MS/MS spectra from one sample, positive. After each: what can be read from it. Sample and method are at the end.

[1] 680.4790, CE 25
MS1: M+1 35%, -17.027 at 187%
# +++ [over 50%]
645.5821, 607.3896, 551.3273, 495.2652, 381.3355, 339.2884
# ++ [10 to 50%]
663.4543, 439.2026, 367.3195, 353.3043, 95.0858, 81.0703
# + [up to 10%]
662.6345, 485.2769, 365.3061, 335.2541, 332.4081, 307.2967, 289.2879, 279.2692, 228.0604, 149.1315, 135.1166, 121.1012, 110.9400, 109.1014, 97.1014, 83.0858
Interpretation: Tentative composition C42H67NO4P+. It comes off at 13.5 min.
Peak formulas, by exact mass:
- 663.4543 = C42H64O4P+ (loss of NH3)
- 607.3896 = C38H56O4P+ (loss of C4H11N)
- 551.3273 = C34H48O4P+
- 495.2652 = C30H40O4P+
- 439.2026 = C26H32O4P+
- 279.2692 = C19H35O+
- 135.1166 = C10H15+
- 121.1012 = C9H13+
- 109.1014 = C8H13+
- 97.1014 = C7H13+
- 95.0858 = C7H11+
- 83.0858 = C6H11+
- 81.0703 = C6H9+

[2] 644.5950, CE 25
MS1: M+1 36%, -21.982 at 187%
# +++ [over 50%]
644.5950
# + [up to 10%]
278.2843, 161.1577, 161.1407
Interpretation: A weak lead: Cer 40:1;O2, C40H79NO3, [M+Na]+. This scan alone may not settle the call. It comes off at 13.5 min.
Peak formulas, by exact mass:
- 644.5950 = C40H79NNaO3+ (precursor)
- 278.2843 = C19H36N+

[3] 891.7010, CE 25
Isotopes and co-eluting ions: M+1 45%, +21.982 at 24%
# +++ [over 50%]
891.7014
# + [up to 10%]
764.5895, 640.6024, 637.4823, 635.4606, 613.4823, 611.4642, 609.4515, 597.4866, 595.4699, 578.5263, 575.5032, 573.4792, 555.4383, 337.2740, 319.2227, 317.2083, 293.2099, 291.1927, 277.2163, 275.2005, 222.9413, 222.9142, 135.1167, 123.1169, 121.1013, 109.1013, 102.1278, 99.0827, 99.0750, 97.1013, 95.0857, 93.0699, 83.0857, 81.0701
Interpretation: Tentative composition C55H96NaO7+. It comes off at 13.5 min.
Peak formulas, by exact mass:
- 891.7014 = C55H96NaO7+ (precursor)
- 611.4642 = C37H64NaO5+
- 595.4699 = C37H64NaO4+
- 555.4383 = C34H60NaO4+
- 337.2740 = C21H37O3+
- 317.2083 = C18H30NaO3+
- 293.2099 = C16H30NaO3+
- 291.1927 = C16H28NaO3+
- 277.2163 = C18H29O2+
- 275.2005 = C18H27O2+
- 135.1167 = C10H15+
- 123.1169 = C9H15+
- 121.1013 = C9H13+
- 109.1013 = C8H13+
- 97.1013 = C7H13+
- 95.0857 = C7H11+
- 93.0699 = C7H9+
- 83.0857 = C6H11+
- 81.0701 = C6H9+

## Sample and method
Organism or sample type: Mus musculus
Mass spectrometer: Thermo Q Exactive Plus Orbitrap
Study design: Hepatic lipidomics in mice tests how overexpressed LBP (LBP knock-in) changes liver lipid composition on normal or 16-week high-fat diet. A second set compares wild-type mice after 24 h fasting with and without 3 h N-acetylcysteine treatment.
Genotype: wild type
Method: positive mode, reversed phase C18
Treatment: 24 h fasting, no NAC
Material: liver
This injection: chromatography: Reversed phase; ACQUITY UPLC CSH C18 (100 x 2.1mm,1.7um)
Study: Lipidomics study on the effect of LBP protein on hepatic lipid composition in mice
